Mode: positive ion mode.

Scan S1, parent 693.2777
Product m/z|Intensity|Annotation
166.0862|0.02|
204.0657|0.13|C11H10NO3+
259.1086|0.03|
273.1216|0.01|
301.1182|0.43|C16H17N2O4+
319.1288|1.00|C16H19N2O5+
325.1182|0.03|
337.1392|0.17|C16H21N2O6+
357.1441|0.02|
Interpretation: Tentative composition C35H41N4O11+. Confidence 0.74. RT = 290 s

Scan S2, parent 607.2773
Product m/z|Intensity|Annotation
124.0758|0.03|
148.0760|0.06|C9H10NO+
201.1035|0.01|
259.1079|0.04|
271.1431|0.06|C16H19N2O2+
301.1182|0.43|C16H17N2O4+
301.1529|0.02|
303.1348|0.01|
319.1288|1.00|C16H19N2O5+
337.1395|0.20|C16H21N2O6+
465.5575|0.01|
499.2880|0.01|
Interpretation: Tentative composition C32H39N4O8+. Confidence 0.66. RT = 291 s

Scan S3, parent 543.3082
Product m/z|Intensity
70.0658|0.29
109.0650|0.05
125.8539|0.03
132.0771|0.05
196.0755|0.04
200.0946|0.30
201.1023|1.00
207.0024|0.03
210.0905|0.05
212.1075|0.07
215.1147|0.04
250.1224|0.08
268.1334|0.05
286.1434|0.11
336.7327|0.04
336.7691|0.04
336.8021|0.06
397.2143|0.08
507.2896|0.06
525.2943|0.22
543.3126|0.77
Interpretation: Candidate ion formulas, none certain: C30H43N2O7+ (77% of fragment height). By mass alone: 70.0658 C4H8N+. RT = 289 s

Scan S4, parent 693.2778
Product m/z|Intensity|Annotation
166.0864|0.01|
204.0655|0.13|C11H10NO3+
259.1074|0.03|
301.1181|0.43|C16H17N2O4+
319.1288|1.00|C16H19N2O5+
325.1183|0.03|
337.1392|0.18|C16H21N2O6+
357.1445|0.02|
Interpretation: Tentative composition C35H41N4O11+. Confidence 0.74. RT = 289 s

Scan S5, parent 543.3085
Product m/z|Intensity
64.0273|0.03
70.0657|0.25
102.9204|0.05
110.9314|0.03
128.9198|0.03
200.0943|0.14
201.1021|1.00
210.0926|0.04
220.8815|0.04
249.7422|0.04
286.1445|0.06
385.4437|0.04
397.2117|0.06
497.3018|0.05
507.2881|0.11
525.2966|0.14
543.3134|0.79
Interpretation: Candidate ion formulas, none certain: C30H43N2O7+ (76% of fragment height). Mass differences fit H2O to 525.2966, 2 H2O to 507.2881. By mass alone: 70.0657 C4H8N+. RT = 290 s

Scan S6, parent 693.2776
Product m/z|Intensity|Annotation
204.0655|0.13|C11H10NO3+
259.1079|0.04|
301.1181|0.49|C16H17N2O4+
319.1288|1.00|C16H19N2O5+
325.1178|0.04|
337.1392|0.17|C16H21N2O6+
357.1443|0.02|
Interpretation: Tentative composition C35H41N4O11+. Confidence 0.74. RT = 289 s

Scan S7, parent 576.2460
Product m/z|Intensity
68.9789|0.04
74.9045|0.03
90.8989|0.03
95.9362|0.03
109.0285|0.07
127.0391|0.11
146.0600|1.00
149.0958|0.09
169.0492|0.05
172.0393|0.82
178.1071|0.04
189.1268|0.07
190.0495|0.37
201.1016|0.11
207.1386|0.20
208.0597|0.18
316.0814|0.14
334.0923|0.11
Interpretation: Candidate ion formulas, none certain: C29H38NO11+ (85% of fragment height). By mass alone: 127.0391 C6H7O3+, 109.0285 C6H5O2+. RT = 289 s

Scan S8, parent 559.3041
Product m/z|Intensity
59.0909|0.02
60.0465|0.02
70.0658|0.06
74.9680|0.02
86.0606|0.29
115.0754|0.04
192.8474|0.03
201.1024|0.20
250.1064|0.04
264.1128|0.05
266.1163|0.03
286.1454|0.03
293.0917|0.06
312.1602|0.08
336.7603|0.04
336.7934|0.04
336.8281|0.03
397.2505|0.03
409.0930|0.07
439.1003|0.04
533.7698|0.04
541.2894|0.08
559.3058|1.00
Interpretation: Mass differences fit C6H10O5 to 397.2505. By mass alone: 115.0754 C6H11O2+, 86.0606 C4H8NO+, 70.0658 C4H8N+. RT = 290 s

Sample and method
Source: Indigofera tinctoria
Instrument: Orbitrap Fusion
Study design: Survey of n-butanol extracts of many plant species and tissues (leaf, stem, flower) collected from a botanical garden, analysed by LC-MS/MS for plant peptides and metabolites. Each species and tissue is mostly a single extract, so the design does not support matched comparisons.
Setting: botanical garden, adult live plants
Title: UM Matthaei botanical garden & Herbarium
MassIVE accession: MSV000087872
